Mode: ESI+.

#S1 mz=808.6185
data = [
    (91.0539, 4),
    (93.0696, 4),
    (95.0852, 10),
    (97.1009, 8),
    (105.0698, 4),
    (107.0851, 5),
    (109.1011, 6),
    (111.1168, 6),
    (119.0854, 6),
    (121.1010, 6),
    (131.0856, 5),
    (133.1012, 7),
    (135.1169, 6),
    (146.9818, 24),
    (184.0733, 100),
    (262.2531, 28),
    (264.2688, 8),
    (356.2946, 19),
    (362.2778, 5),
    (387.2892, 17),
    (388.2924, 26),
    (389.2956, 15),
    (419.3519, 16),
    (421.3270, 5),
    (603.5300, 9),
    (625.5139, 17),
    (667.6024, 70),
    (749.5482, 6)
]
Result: Tentative composition C47H87NO7P+. Class: Glycerophospholipids. Retention 3715 s.
Annotated peaks: 749.5482: C44H78O7P+ (loss of C3H9N); 667.6024: C45H79O3+; 625.5139: C34H74O7P+; 419.3519: C27H47O3+; 387.2892: C25H39O3+; 356.2946: C24H38NO+; 264.2688: C18H34N+; 262.2531: C18H32N+; 184.0733: C5H15NO4P+; 135.1169: C10H15+; 133.1012: C10H13+; 131.0856: C10H11+; 121.1010: C9H13+; 119.0854: C9H11+; 111.1168: C8H15+; 109.1011: C8H13+; 107.0851: C8H11+; 97.1009: C7H13+; 95.0852: C7H11+; 93.0696: C7H9+; 91.0539: C7H7+

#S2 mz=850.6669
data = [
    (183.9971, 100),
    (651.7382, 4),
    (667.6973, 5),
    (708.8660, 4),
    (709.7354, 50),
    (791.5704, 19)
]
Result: Tentative composition C50H93NO7P+. Some main peaks are unassigned, so the spectrum may be mixed. Retention 3717 s.

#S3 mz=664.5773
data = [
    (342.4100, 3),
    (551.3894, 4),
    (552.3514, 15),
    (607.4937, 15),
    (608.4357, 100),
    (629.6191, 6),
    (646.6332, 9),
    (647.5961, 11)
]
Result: Tentative composition C41H76NO5+. The selected precursor is its M+2 isotope peak. Retention 3718 s.

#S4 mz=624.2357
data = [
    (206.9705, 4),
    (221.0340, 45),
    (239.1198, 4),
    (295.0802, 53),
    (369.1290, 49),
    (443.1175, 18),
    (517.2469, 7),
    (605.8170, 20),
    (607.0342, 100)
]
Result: Reads as siloxane background ion. A better scan would help confirm this. Retention 3719 s.

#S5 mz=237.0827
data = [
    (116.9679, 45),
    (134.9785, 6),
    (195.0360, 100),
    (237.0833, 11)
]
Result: Probably not a sample metabolite as such: calcium adduct ion, CaC8H21O3S+. Retention 3722 s.

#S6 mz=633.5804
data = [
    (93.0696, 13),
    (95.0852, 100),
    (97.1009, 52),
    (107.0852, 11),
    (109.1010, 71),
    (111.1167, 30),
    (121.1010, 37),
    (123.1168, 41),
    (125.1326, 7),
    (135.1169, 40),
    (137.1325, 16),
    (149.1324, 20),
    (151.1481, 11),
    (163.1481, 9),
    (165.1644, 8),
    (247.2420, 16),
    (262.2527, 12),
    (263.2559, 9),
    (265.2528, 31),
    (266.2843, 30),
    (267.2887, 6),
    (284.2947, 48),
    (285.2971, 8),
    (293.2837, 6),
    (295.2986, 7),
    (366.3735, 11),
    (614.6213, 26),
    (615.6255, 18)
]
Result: Tentative composition C41H77O4+. Retention 3726 s.
Annotated peaks: 295.2986: C20H39O+; 293.2837: C20H37O+; 265.2528: C18H33O+; 247.2420: C18H31+; 165.1644: C12H21+; 163.1481: C12H19+; 151.1481: C11H19+; 149.1324: C11H17+; 137.1325: C10H17+; 135.1169: C10H15+; 125.1326: C9H17+; 123.1168: C9H15+; 121.1010: C9H13+; 111.1167: C8H15+; 109.1010: C8H13+; 107.0852: C8H11+; 97.1009: C7H13+; 95.0852: C7H11+; 93.0696: C7H9+

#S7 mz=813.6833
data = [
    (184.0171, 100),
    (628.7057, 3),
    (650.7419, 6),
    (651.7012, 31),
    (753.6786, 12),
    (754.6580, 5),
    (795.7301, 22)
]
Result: Tentative composition C47H94N2O6P+. A better scan would help confirm this. Retention 3728 s.

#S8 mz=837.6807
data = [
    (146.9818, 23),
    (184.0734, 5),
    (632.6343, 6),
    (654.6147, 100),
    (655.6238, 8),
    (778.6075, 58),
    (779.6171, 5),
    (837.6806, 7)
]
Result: Probably SM 42:1;O2, C47H95N2O6P, as [M+Na]+. Retention 3729 s.
Annotated peaks: 837.6806: precursor; 778.6075: C44H86NNaO6P+ (loss of C3H9N); 654.6147: C42H81NNaO2+; 632.6343: C42H82NO2+; 146.9818: C2H5NaO4P+

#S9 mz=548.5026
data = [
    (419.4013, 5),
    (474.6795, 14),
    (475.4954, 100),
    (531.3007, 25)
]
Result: Composition C35H66NO3+; not identified further. A better scan would help confirm this. Retention 3732 s.

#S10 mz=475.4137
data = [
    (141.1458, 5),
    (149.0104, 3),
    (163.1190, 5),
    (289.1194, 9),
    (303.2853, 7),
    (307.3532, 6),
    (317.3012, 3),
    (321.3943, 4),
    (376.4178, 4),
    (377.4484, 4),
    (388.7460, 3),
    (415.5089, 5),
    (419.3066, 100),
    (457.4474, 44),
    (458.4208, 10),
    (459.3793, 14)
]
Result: Tentative composition C31H55O3+. A better scan would help confirm this. Some main peaks are unassigned, so the spectrum may be mixed. Retention 3743 s.

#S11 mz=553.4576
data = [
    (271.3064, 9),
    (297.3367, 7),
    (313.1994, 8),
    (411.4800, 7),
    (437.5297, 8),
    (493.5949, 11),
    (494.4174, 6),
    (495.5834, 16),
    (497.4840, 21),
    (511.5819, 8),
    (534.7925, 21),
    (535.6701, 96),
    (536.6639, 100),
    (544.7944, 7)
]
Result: Tentative composition C35H62NaO3+. This ion alone may not settle the call. Retention 3744 s.

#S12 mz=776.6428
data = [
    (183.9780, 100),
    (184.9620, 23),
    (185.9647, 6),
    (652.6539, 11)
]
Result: Tentative composition C44H89NO7P+. The selected precursor is its M+2 isotope peak. Retention 3746 s.

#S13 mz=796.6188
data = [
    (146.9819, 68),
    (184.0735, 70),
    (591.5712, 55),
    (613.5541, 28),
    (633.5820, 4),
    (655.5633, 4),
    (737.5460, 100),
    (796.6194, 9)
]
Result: Tentative composition C44H88NNaO7P+. Class: Glycerophospholipids. Retention 3747 s.
Annotated peaks: 796.6194: precursor; 737.5460: C41H79NaO7P+ (loss of C3H9N); 633.5820: C41H77O4+; 591.5712: C39H75O3+; 146.9819: C2H5NaO4P+

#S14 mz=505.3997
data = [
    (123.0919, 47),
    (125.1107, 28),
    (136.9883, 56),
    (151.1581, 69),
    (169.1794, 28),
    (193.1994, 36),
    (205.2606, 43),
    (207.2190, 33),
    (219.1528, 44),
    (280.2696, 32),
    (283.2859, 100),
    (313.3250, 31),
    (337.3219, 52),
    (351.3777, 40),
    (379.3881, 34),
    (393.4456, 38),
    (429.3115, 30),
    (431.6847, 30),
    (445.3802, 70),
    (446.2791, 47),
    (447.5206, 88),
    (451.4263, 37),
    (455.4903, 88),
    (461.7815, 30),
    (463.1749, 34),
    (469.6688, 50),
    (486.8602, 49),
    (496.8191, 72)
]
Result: Tentative composition C30H53N2O4+. A better scan would help confirm this. Retention 3752 s.

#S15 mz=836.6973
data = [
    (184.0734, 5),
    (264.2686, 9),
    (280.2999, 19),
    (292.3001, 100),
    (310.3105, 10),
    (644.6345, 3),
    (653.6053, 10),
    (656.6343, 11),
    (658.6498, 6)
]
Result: A weak lead: HexCer 44:3;O2, C50H93NO8, [M+H]+. Retention 3760 s.
Annotated peaks: 658.6498: C44H84NO2+; 656.6343: C44H82NO2+; 653.6053: C41H81O5+; 310.3105: C20H40NO+; 292.3001: C20H38N+; 280.2999: C19H38N+; 264.2686: C18H34N+

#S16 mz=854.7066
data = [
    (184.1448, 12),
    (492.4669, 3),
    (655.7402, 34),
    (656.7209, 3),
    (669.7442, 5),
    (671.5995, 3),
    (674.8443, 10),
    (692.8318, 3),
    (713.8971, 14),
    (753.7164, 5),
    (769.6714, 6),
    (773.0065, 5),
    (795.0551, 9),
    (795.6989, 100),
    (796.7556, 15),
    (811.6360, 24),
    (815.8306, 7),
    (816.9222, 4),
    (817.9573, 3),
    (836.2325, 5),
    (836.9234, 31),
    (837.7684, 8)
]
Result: Tentative composition C50H96NO9+. This ion alone may not settle the call. Retention 3762 s.

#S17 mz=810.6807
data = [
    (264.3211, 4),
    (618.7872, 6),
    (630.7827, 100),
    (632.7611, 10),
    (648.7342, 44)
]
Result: Composition C48H92NO8+; not identified further. A better scan would help confirm this. Some main peaks are unassigned, so the spectrum may be mixed. Retention 3765 s.

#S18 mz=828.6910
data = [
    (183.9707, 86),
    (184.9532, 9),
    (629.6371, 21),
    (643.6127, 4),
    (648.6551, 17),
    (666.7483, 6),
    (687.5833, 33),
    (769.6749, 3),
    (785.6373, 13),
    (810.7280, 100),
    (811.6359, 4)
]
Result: Tentative composition C48H94NO9+. A better scan would help confirm this. Retention 3765 s.

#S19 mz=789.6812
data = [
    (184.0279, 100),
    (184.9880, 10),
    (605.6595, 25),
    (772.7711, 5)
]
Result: A weak lead: SM 40:0;O2, C45H93N2O6P, [M+H]+. This ion alone may not settle the call. Retention 3766 s.
Annotated peaks: 605.6595: C42H85O+; 184.0279: C8H9O3P+•

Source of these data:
Species: Homo sapiens
MS platform: LTQ Orbitrap Velos
Sample: method: lipidomics, positive mode; treatment: MERS-CoV delta4b mutant infection; material: Calu-3 2B4 cells; time: 12 hours
Title: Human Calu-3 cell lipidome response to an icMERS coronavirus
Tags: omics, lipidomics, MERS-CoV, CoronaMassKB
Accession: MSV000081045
